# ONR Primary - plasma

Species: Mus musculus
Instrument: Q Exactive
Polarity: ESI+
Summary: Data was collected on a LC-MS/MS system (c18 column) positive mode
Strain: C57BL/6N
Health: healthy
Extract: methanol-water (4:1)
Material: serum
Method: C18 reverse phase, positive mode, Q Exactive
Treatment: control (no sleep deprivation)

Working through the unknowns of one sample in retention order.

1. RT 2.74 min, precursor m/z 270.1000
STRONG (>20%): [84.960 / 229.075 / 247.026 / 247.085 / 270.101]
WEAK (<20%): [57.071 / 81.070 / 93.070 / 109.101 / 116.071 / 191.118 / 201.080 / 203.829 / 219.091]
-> Reads as metal adduct ion. (p = 0.69)

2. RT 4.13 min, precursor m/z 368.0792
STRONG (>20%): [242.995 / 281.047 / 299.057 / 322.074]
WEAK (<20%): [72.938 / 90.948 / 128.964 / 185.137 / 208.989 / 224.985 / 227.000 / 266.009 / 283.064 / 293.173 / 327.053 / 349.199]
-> Candidate ion formulas, none certain: C19H15ClN3O3+ 0.32. Losses from the precursor: CH2O2 to 322.074.

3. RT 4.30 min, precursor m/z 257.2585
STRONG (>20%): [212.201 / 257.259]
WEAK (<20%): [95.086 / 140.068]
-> Likely N-[3-(dimethylamino)propyl]decanamide, CCCCCCCCCC(=O)NCCCN(C)C (C15H32N2O, [M+H]+). Likely class: Fatty Acyls. (p = 0.77).
Ranked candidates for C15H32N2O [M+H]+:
- N-[3-(dimethylamino)propyl]decanamide, CCCCCCCCCC(=O)NCCCN(C)C (77%)
- other (23%)
Peak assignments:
- 95.086: C7H11+
- 212.201: C13H26NO+
- 257.259: C15H33N2O+ precursor

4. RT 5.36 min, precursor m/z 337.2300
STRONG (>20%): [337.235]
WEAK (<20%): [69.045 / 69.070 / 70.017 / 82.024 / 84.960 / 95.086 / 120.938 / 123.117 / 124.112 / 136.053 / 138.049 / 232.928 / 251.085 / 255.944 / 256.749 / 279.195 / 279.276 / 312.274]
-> Small ions: 124.112 C8H14N+, 123.117 C9H15+, 95.086 C7H11+, 69.070 C5H9+, 69.045 C3H5N2+.

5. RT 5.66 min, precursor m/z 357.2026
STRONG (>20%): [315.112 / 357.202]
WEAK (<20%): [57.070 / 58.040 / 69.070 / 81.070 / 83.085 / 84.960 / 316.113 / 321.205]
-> Small ions: 83.085 C6H11+, 81.070 C6H9+, 69.070 C5H9+, 57.070 C4H9+.

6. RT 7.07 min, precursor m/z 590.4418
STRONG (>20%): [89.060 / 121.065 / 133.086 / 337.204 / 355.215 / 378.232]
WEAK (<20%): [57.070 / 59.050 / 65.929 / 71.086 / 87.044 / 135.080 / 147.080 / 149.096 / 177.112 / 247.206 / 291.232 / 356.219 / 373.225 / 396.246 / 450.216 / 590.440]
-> Tentative composition C35H60NO6+. The call may need more than this one scan. (p = 0.52).
Peak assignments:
- 57.070: C4H9+
- 59.050: C3H7O+
- 71.086: C5H11+
- 87.044: C4H7O2+
- 121.065: C8H9O+
- 135.080: C9H11O+
- 147.080: C10H11O+
- 149.096: C10H13O+
- 247.206: C17H27O+
- 291.232: C19H31O2+
- 373.225: C22H31NO4+•
- 590.440: C35H60NO6+ precursor

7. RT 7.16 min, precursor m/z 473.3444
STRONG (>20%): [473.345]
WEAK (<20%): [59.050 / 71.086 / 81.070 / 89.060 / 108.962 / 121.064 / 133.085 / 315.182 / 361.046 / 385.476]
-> [M+Na]+ of C24H50O7; a weak lead is Hexaethylene glycol monododecyl ether, CCCCCCCCCCCCOCCOCCOCCOCCOCCOCCO or something close to it. (p = 0.53).
Ranked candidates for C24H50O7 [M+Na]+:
- Hexaethylene glycol monododecyl ether, CCCCCCCCCCCCOCCOCCOCCOCCOCCOCCO (53%)
- other (47%)
Peak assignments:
- 59.050: C3H7O+
- 71.086: C5H11+
- 81.070: C6H9+
- 121.064: C8H9O+
- 473.345: C24H50NaO7+ precursor

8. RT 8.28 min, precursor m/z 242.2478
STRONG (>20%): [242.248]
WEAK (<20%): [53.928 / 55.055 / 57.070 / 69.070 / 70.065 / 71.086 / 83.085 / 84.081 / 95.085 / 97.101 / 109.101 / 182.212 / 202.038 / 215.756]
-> Ion C15H32NO+, likely [M+H]+ of C15H31NO; structure open. (p = 0.87).
Peak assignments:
- 55.055: C4H7+
- 57.070: C4H9+
- 69.070: C5H9+
- 70.065: C4H8N+
- 71.086: C5H11+
- 83.085: C6H11+
- 84.081: C5H10N+
- 95.085: C7H11+
- 97.101: C7H13+
- 109.101: C8H13+
- 242.248: C15H32NO+ precursor

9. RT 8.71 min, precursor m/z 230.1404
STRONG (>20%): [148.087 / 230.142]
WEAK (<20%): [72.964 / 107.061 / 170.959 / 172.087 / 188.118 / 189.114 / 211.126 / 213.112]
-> Small ions: 148.087 C8H10N3+, 107.061 C6H7N2+.

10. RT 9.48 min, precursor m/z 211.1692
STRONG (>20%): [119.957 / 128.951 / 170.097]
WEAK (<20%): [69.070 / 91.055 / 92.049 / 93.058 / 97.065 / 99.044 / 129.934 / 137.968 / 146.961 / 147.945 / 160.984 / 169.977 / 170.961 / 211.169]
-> Tentative composition C13H23O2+. The call may need more than this one scan. Some main peaks are unassigned, so the spectrum may be mixed.
